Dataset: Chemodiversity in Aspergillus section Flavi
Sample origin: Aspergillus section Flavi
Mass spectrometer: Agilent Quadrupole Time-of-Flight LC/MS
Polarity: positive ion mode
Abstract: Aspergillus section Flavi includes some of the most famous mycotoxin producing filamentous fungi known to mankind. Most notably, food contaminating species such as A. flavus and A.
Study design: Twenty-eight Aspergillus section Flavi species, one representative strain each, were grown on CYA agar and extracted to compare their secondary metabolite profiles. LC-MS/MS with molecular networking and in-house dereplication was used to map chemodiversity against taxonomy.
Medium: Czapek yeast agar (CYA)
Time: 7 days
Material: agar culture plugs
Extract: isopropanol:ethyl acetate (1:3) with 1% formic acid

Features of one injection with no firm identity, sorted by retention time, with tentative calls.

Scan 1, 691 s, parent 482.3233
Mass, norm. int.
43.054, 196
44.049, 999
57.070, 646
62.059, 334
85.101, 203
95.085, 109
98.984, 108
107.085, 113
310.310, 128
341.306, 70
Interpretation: Probably LPE 18:0, C23H48NO7P, as [M+H]+.
Peak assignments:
  43.054 = C3H7+
  44.049 = C2H6N+
  57.070 = C4H9+
  62.059 = C2H8NO+
  85.101 = C6H13+
  95.085 = C7H11+
  98.984 = H4O4P+
  107.085 = C8H11+
  310.310 = C20H40NO+

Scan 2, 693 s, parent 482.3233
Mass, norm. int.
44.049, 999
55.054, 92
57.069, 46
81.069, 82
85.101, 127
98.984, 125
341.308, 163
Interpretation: Probably LPE 18:0, C23H48NO7P, as [M+H]+.
Peak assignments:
  44.049 = C2H6N+
  55.054 = C4H7+
  57.069 = C4H9+
  81.069 = C6H9+
  85.101 = C6H13+
  98.984 = H4O4P+

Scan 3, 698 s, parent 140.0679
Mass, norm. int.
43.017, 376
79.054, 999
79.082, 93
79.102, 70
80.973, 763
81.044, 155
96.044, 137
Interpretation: The ion is C5H11NNaO2+. This scan alone may not settle the call. Much of the strong signal is not assigned to this ion.

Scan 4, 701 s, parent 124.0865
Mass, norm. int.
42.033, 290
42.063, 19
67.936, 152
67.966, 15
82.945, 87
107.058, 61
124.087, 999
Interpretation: The ion is C6H10N3+. This scan alone may not settle the call.

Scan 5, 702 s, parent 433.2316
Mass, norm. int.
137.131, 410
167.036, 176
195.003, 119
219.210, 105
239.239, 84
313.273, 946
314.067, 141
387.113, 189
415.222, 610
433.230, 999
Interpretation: The ion is C19H39NaO7P+.

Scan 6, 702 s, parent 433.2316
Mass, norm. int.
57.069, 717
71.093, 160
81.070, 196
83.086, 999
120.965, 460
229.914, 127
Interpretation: Lipid LPA 16:0 (C19H39O7P, [M+Na]+); chains and positions are not fixed. This scan alone may not settle the call.
Peak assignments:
  57.069 = C4H9+
  81.070 = C6H9+
  83.086 = C6H11+

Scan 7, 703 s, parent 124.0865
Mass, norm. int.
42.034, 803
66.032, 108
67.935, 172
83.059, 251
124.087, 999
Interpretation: Tentative composition C6H10N3+. This scan alone may not settle the call.
Peak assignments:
  42.034 = C2H4N+ (C4H6N2 lost)
  83.059 = C4H7N2+ (C2H3N lost)
  124.087 = C6H10N3+ precursor

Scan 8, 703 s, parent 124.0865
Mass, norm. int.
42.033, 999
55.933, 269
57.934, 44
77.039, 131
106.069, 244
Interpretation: C6H10N3+; most likely C6H9N3 as [M+H]+. No structure assigned.
Possible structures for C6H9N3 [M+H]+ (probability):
  3,3'-Iminobispropanenitrile, N#CCCNCCC#N 0.15
  benzene-1,3,5-triamine, Nc1cc(N)cc(N)c1 0.04
  Ampyzine, CN(C)c1cnccn1 0.04
  2-amino-4,6-dimethylpyrimidine, Cc1cc(C)nc(N)n1 0.03
  something else 0.74
Peak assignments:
  42.033 = C2H4N+ (C4H6N2 lost)

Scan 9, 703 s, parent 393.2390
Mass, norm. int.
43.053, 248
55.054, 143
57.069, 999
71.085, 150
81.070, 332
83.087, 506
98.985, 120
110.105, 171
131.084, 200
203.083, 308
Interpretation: Tentative composition C19H38O6P+. Likely class: Glycerophospholipids.
Peak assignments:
  55.054 = C4H7+
  57.069 = C4H9+
  71.085 = C5H11+
  81.070 = C6H9+
  98.985 = H4O4P+
  131.084 = C10H11+
  203.083 = C9H16O3P+

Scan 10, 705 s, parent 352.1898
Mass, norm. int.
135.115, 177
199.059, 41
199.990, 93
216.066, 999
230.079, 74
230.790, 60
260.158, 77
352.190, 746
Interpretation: Tentative composition C22H26NO3+.
Peak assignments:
  216.066 = C12H10NO3+
  352.190 = C22H26NO3+ precursor

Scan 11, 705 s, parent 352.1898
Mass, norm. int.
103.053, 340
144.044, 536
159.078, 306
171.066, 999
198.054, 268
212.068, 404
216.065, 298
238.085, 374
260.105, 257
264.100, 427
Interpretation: The ion is C22H26NO3+. This scan alone may not settle the call.

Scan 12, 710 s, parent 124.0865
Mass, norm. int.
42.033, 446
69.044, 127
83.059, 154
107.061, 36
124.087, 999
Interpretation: The ion is C6H10N3+. This scan alone may not settle the call.
Peak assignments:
  42.033 = C2H4N+ (C4H6N2 lost)
  69.044 = C3H5N2+ (C3H5N lost)
  83.059 = C4H7N2+ (C2H3N lost)
  124.087 = C6H10N3+ precursor

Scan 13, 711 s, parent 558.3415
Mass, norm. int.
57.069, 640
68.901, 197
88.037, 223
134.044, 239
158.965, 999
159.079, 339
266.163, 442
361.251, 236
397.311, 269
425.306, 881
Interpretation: Tentative composition C32H48NO7+.

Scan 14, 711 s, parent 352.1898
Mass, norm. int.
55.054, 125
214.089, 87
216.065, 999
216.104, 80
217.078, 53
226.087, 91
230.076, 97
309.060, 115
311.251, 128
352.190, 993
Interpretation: Tentative composition C22H26NO3+.
Peak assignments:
  55.054 = C4H7+
  216.065 = C12H10NO3+
  352.190 = C22H26NO3+ precursor

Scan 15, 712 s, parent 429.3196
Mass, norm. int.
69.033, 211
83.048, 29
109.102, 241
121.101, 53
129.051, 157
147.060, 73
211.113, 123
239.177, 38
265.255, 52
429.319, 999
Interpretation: Tentative composition C24H45O6+.
Peak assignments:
  69.033 = C4H5O+
  83.048 = C5H7O+
  109.102 = C8H13+
  121.101 = C9H13+
  429.319 = C24H45O6+ precursor

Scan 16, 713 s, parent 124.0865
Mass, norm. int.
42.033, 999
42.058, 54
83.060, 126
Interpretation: C6H10N3+; most likely C6H9N3 as [M+H]+. No structure assigned.
Possible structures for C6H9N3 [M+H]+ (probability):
  3,3'-Iminobispropanenitrile, N#CCCNCCC#N 0.48
  2,5-dimethylpyrimidin-4-amine, Cc1ncc(C)c(N)n1 0.16
  something else 0.36
Peak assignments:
  42.033 = C2H4N+ (C4H6N2 lost)
  83.060 = C4H7N2+ (C2H3N lost)

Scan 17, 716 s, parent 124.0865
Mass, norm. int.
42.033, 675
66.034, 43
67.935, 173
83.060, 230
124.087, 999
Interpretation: The ion is C6H10N3+. This scan alone may not settle the call.
Peak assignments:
  42.033 = C2H4N+ (C4H6N2 lost)
  66.034 = C4H4N+ (C2H6N2 lost)
  83.060 = C4H7N2+ (C2H3N lost)
  124.087 = C6H10N3+ precursor

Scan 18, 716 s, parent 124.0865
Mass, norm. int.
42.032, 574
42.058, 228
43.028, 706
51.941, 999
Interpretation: Tentative composition C6H10N3+. Much of the strong signal is not assigned to this ion.

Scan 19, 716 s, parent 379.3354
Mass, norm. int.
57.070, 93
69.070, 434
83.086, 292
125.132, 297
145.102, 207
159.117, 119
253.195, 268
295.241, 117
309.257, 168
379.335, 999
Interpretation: Tentatively Ergosterol, CC(C)C(C)C=CC(C)C1CCC2C3=CC=C4CC(O)CCC4(C)C3CCC21C (C28H44O, [M+H-H2O]+). Likely class: Steroids and steroid derivatives.
Possible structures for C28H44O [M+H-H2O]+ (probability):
  Ergosterol, CC(C)C(C)C=CC(C)C1CCC2C3=CC=C4CC(O)CCC4(C)C3CCC21C 0.56
  something else 0.44
Peak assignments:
  57.070 = C4H9+
  69.070 = C5H9+
  83.086 = C6H11+
  125.132 = C9H17+
  145.102 = C11H13+
  159.117 = C12H15+
  253.195 = C19H25+
  295.241 = C22H31+ (C6H12 lost)
  309.257 = C23H33+ (C5H10 lost)
  379.335 = C28H43+ precursor

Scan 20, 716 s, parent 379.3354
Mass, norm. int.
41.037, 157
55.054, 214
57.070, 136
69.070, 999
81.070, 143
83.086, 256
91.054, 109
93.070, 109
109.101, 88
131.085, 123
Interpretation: The ion is C28H43+. Likely class: Steroids and steroid derivatives. This scan alone may not settle the call.
Possible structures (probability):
  Ergosterol, CC(C)C(C)C=CC(C)C1CCC2C3=CC=C4CC(O)CCC4(C)C3CCC21C as [M+H-H2O]+ 0.23
  CC(C)C(C)C=CC(C)C1CCC2C3C(O)C=C4CC(O)CCC4(C)C3CCC12C as [M+H-2H2O]+ 0.07
  CC1=C(C=CC2=CCCC3(C)C2CCC3C(C)C=CC(C)C(C)C)CC(O)CC1 as [M+H-H2O]+ 0.04
  ergosta-7,22-diene-3beta,6beta-diol, CC(C)C(C)C=CC(C)C1CCC2C3=CC(O)C4CC(O)CCC4(C)C3CCC21C as [M+H-2H2O]+ 0.03
  something else 0.63
Peak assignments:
  41.037 = C3H5+
  55.054 = C4H7+
  57.070 = C4H9+
  69.070 = C5H9+
  81.070 = C6H9+
  83.086 = C6H11+
  91.054 = C7H7+
  93.070 = C7H9+
  109.101 = C8H13+
  131.085 = C10H11+

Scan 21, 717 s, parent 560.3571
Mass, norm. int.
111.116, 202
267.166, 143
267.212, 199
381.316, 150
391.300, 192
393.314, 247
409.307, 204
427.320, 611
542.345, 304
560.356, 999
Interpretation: Tentative composition C32H50NO7+.
Peak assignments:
  111.116 = C8H15+
  391.300 = C28H39O+
  393.314 = C28H41O+
  427.320 = C28H43O3+
  542.345 = C32H48NO6+ (H2O lost)
  560.356 = C32H50NO7+ precursor

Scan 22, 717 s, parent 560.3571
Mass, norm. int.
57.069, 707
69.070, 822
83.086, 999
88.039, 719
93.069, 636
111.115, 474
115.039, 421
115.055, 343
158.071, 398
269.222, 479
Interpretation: The ion is C32H50NO7+. This scan alone may not settle the call.

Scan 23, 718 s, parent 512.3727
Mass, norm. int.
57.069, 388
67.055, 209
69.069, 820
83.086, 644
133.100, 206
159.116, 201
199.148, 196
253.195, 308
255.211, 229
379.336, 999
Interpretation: Tentative composition C32H50NO4+.
Possible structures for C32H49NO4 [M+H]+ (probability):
  1-(ergostan-3beta-yl)-aspartate, CC(C)C(C)C=CC(C)C1CCC2C3=CC=C4CC(OC(=O)C(N)CC(=O)O)CCC4(C)C3CCC21C 0.29
  something else 0.71
Peak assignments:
  57.069 = C4H9+
  67.055 = C5H7+
  69.069 = C5H9+
  83.086 = C6H11+
  159.116 = C12H15+
  199.148 = C15H19+
  253.195 = C19H25+
  255.211 = C19H27+
  379.336 = C28H43+

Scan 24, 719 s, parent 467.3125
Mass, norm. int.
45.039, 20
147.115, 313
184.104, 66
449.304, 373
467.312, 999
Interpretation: Tentative composition C28H44NaO4+.

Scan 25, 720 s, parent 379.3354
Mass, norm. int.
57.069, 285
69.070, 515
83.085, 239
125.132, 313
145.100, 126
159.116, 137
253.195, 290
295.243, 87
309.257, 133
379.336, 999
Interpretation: Likely Ergosterol, CC(C)C(C)C=CC(C)C1CCC2C3=CC=C4CC(O)CCC4(C)C3CCC21C or a close isomer (C28H44O, [M+H-H2O]+). Likely class: Steroids and steroid derivatives.
Possible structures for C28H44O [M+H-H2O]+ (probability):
  Ergosterol, CC(C)C(C)C=CC(C)C1CCC2C3=CC=C4CC(O)CCC4(C)C3CCC21C 0.28
  something else 0.72
Peak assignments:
  57.069 = C4H9+
  69.070 = C5H9+
  83.085 = C6H11+
  125.132 = C9H17+
  145.100 = C11H13+
  159.116 = C12H15+
  253.195 = C19H25+
  309.257 = C23H33+ (C5H10 lost)
  379.336 = C28H43+ precursor

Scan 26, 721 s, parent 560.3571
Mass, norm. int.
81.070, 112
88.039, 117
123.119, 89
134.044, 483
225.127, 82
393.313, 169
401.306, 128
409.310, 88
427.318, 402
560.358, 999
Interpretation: Tentative composition C32H50NO7+.
Peak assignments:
  81.070 = C6H9+
  88.039 = C3H6NO2+
  134.044 = C4H8NO4+
  225.127 = C16H17O+
  393.313 = C28H41O+
  401.306 = C29H39N+•
  409.310 = C28H41O2+
  427.318 = C28H43O3+
  560.358 = C32H50NO7+ precursor

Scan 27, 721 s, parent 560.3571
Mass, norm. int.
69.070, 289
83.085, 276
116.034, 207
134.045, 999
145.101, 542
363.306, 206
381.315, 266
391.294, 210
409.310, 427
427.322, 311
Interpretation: Tentative composition C32H50NO7+.
Peak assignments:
  69.070 = C5H9+
  83.085 = C6H11+
  116.034 = C4H6NO3+
  134.045 = C4H8NO4+
  145.101 = C11H13+
  381.315 = C27H41O+
  409.310 = C28H41O2+
  427.322 = C31H41N+•

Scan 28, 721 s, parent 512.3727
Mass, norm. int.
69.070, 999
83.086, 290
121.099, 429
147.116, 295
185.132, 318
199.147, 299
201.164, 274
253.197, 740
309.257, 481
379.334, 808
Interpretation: Tentative composition C32H50NO4+.
Peak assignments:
  69.070 = C5H9+
  83.086 = C6H11+
  147.116 = C11H15+
  185.132 = C14H17+
  199.147 = C15H19+
  201.164 = C15H21+
  309.257 = C23H33+
  379.334 = C28H43+

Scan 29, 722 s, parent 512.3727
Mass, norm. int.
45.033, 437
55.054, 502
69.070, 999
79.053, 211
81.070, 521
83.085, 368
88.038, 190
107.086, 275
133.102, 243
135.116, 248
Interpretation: Tentative composition C32H50NO4+.
Peak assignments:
  45.033 = C2H5O+
  55.054 = C4H7+
  69.070 = C5H9+
  79.053 = C6H7+
  81.070 = C6H9+
  83.085 = C6H11+
  107.086 = C8H11+
  135.116 = C10H15+

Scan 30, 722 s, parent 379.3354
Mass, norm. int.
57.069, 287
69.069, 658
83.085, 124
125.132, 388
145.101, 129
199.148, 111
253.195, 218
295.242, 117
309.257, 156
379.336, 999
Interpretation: Likely Ergosterol, CC(C)C(C)C=CC(C)C1CCC2C3=CC=C4CC(O)CCC4(C)C3CCC21C or a close isomer (C28H44O, [M+H-H2O]+). Likely class: Steroids and steroid derivatives.
Possible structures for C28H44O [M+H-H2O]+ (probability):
  Ergosterol, CC(C)C(C)C=CC(C)C1CCC2C3=CC=C4CC(O)CCC4(C)C3CCC21C 0.28
  something else 0.72
Peak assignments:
  57.069 = C4H9+
  69.069 = C5H9+
  83.085 = C6H11+
  125.132 = C9H17+
  145.101 = C11H13+
  199.148 = C15H19+
  253.195 = C19H25+
  295.242 = C22H31+ (C6H12 lost)
  309.257 = C23H33+ (C5H10 lost)
  379.336 = C28H43+ precursor

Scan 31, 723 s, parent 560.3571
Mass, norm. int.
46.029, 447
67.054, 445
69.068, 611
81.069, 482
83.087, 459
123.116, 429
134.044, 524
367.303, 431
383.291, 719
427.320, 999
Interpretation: Tentative composition C32H50NO7+.
Peak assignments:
  46.029 = CH4NO+
  67.054 = C5H7+
  81.069 = C6H9+
  123.116 = C9H15+
  134.044 = C4H8NO4+
  427.320 = C28H43O3+

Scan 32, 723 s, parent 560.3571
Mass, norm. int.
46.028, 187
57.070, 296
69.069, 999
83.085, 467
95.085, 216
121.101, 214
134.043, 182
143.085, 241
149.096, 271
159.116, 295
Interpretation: Tentative composition C32H50NO7+.
Peak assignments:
  46.028 = CH4NO+
  57.070 = C4H9+
  69.069 = C5H9+
  83.085 = C6H11+
  95.085 = C7H11+
  121.101 = C9H13+
  134.043 = C4H8NO4+
  143.085 = C11H11+
  149.096 = C10H13O+
  159.116 = C12H15+

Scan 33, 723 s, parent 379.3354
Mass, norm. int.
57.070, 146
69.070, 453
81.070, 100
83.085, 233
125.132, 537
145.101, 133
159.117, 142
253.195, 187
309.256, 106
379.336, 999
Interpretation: Likely Ergosterol, CC(C)C(C)C=CC(C)C1CCC2C3=CC=C4CC(O)CCC4(C)C3CCC21C or a close isomer (C28H44O, [M+H-H2O]+). Likely class: Steroids and steroid derivatives.
Possible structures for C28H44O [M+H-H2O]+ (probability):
  Ergosterol, CC(C)C(C)C=CC(C)C1CCC2C3=CC=C4CC(O)CCC4(C)C3CCC21C 0.28
  something else 0.72
Peak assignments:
  57.070 = C4H9+
  69.070 = C5H9+
  81.070 = C6H9+
  83.085 = C6H11+
  125.132 = C9H17+
  145.101 = C11H13+
  159.117 = C12H15+
  253.195 = C19H25+
  309.256 = C23H33+ (C5H10 lost)
  379.336 = C28H43+ precursor

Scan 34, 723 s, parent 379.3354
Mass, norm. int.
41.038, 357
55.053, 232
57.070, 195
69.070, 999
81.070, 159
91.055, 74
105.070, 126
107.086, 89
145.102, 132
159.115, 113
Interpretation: The ion is C28H43+. Likely class: Steroids and steroid derivatives. This scan alone may not settle the call.
Possible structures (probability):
  Ergosterol, CC(C)C(C)C=CC(C)C1CCC2C3=CC=C4CC(O)CCC4(C)C3CCC21C as [M+H-H2O]+ 0.23
  CC(C)C(C)C=CC(C)C1CCC2C3C(O)C=C4CC(O)CCC4(C)C3CCC12C as [M+H-2H2O]+ 0.07
  CC1=C(C=CC2=CCCC3(C)C2CCC3C(C)C=CC(C)C(C)C)CC(O)CC1 as [M+H-H2O]+ 0.04
  ergosta-7,22-diene-3beta,6beta-diol, CC(C)C(C)C=CC(C)C1CCC2C3=CC(O)C4CC(O)CCC4(C)C3CCC21C as [M+H-2H2O]+ 0.03
  something else 0.63
Peak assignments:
  41.038 = C3H5+
  55.053 = C4H7+
  57.070 = C4H9+
  69.070 = C5H9+
  81.070 = C6H9+
  91.055 = C7H7+
  105.070 = C8H9+
  107.086 = C8H11+
  145.102 = C11H13+
  159.115 = C12H15+
